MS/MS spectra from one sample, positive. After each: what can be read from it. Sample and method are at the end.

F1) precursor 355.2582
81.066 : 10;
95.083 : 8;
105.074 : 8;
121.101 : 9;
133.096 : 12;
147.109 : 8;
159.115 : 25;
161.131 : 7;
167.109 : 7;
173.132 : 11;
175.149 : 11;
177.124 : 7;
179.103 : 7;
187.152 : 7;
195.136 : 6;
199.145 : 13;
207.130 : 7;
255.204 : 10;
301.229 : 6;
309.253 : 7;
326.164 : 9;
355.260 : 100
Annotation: Precursor loses CH2O2 to 309.253. Fragments with one fitting formula: 173.132 C13H17+, 133.096 C5H13N2O2+. Formula: undetermined. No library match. Retention 4.4 min.

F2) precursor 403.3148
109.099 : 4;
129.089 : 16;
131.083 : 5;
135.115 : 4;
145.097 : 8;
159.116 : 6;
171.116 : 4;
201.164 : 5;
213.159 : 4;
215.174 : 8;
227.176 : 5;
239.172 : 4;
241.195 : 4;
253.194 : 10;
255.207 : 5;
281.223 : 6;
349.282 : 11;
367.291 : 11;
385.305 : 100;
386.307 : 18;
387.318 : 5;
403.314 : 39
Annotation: Tentative composition C21H43N2O5+. A better scan would help confirm this. Retention 4.4 min.
Peak assignments: 403.314: C21H43N2O5+ precursor | 385.305: C21H41N2O4+ (H2O lost) | 255.207: C14H27N2O2+ | 227.176: C12H23N2O2+ | 215.174: C11H23N2O2+ | 201.164: C15H21+ | 171.116: C13H15+ | 159.116: C12H15+ | 145.097: C6H13N2O2+ | 131.083: C5H11N2O2+

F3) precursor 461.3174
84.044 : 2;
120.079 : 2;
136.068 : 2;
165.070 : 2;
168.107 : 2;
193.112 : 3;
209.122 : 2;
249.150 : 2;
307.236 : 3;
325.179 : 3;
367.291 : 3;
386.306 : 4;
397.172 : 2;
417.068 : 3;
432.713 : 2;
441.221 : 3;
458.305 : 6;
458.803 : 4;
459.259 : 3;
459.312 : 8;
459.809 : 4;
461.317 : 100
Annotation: Fragments with one fitting formula: 84.044 C4H6NO+. Commonly read as 84.044 (glutamate or glutamine fragment), though other structures fit. Formula: undetermined. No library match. Retention 4.4 min.

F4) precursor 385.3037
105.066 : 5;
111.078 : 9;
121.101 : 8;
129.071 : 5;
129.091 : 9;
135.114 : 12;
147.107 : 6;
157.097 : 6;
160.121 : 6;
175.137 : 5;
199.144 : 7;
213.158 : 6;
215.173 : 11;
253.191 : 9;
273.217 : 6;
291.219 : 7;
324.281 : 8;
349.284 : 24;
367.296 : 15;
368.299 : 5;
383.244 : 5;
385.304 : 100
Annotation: Precursor loses 2 H2O to 349.284. Fragments with one fitting formula: 129.071 C10H9+, 121.101 C9H13+. Ranked ion formulas (unconfirmed): C21H41N2O4+, score 0.38. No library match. Retention 4.4 min.

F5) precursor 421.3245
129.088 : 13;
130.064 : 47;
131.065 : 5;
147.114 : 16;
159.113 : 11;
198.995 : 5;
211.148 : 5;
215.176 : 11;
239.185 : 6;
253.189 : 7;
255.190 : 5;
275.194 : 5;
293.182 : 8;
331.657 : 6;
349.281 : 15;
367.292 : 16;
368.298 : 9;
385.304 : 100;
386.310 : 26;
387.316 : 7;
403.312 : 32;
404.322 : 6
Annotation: Precursor loses H2O to 403.312, 2 H2O to 385.304, 3 H2O to 367.292. Formula: undetermined. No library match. Retention 4.5 min.

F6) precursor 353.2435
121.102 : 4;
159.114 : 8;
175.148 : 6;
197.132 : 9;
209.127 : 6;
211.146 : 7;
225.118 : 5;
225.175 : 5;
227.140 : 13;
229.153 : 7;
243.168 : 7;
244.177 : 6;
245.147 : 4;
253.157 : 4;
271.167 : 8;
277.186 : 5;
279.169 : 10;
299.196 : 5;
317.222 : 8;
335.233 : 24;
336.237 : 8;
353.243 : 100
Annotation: Tentative composition C19H33N2O4+. Retention 4.5 min.

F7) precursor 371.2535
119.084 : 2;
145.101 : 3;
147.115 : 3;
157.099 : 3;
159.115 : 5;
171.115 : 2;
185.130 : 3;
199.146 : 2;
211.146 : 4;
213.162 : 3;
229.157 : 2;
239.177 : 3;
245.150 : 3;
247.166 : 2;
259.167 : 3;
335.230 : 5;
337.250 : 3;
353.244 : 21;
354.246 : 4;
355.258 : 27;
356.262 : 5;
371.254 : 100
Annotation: Tentative composition C19H35N2O5+. A better scan would help confirm this. Retention 4.5 min.

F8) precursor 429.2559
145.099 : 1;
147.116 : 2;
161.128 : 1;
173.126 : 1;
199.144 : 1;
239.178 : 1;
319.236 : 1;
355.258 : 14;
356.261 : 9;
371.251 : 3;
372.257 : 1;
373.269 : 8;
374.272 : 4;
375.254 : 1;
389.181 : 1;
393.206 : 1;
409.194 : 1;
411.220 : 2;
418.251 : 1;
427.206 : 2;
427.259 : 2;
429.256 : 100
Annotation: Precursor loses C2H2O3 to 355.258. Formula: undetermined. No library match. Retention 4.5 min.

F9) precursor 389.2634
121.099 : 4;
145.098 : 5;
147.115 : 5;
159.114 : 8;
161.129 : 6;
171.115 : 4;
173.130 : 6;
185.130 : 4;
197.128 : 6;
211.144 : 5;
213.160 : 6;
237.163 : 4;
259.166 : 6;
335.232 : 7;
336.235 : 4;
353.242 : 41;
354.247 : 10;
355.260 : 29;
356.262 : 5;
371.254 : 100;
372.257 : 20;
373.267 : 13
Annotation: Precursor loses H2O to 371.254, 2 H2O to 353.242. Ranked ion formulas (unconfirmed): C22H38NaO4+, score 0.52; C19H37N2O6+, score 0.46. Top candidate: [M+Na]+ of C22H38O4. Under C22H38NaO4+: fragment formulas: 371.254 C22H36NaO3+, 259.166 C15H24NaO2+. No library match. Retention 4.5 min.

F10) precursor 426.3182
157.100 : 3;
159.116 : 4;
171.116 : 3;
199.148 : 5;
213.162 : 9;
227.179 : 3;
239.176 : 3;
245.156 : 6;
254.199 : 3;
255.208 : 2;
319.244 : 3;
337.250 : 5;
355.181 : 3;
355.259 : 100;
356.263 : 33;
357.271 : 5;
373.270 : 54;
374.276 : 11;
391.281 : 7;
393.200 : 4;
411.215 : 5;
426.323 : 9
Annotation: Composition C24H44NO5+; not identified further. A better scan would help confirm this. Much of the strong signal is not assigned to this ion. Retention 4.6 min.

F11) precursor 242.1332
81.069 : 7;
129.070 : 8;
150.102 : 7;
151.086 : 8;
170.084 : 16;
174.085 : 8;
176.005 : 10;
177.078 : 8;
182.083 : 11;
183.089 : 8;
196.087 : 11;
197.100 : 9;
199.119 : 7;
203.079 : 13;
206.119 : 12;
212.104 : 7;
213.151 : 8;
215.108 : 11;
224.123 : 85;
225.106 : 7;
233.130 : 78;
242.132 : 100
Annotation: Precursor loses H2O to 224.123. Formula: undetermined. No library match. Retention 4.6 min.

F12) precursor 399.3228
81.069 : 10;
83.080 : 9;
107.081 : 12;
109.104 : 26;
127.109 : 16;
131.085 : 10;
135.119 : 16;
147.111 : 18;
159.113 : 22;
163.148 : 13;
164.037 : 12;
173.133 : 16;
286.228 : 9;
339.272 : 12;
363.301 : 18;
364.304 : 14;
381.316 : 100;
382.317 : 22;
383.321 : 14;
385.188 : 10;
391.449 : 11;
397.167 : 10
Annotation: Tentative composition C27H43O2+. A better scan would help confirm this. Retention 4.6 min.

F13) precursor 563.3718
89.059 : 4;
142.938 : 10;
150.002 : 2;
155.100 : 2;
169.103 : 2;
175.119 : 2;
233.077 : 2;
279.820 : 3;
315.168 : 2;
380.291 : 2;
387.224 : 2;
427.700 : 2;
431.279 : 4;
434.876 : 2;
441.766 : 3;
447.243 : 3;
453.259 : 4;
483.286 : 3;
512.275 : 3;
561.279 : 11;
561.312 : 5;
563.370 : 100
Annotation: Fragments with one fitting formula: 89.059 C4H9O2+. Commonly read as 89.059 (polyethylene glycol unit), though other structures fit. Formula: undetermined. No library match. Retention 4.6 min.

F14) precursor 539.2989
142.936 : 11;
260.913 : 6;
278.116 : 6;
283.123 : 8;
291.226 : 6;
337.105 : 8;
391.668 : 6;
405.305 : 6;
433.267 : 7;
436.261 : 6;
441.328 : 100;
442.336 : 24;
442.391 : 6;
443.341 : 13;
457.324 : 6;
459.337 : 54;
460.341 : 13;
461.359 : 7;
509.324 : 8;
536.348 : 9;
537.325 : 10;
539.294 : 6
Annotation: Tentative composition C27H48NaO7S+. A better scan would help confirm this. Much of the strong signal is not assigned to this ion. Retention 4.6 min.

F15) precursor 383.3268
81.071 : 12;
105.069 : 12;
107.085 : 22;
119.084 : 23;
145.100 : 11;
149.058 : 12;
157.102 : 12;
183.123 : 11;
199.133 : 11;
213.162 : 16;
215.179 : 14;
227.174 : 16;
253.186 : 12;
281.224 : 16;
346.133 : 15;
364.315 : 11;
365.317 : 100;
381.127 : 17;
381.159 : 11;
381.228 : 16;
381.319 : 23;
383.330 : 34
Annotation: Tentative composition C22H43N2O3+. Retention 4.6 min.
Peak assignments: 383.330: C22H43N2O3+ precursor | 365.317: C22H41N2O2+ (H2O lost) | 281.224: C16H29N2O2+ | 227.174: C12H23N2O2+ | 213.162: C11H21N2O2+ | 199.133: C11H19O3+ | 157.102: C12H13+ | 145.100: C11H13+ | 119.084: C9H11+ | 107.085: C8H11+ | 105.069: C8H9+ | 81.071: C6H9+

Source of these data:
Organism or sample type: Homo sapiens
Instrument: impact
Extract: ethanol-water (9:1)
Time: day 18
Material: feces
Clinical group: healthy
Method: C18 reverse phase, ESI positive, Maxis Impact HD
Title: Malawi Legume Study
Tags: Stool, metabolomics
Repository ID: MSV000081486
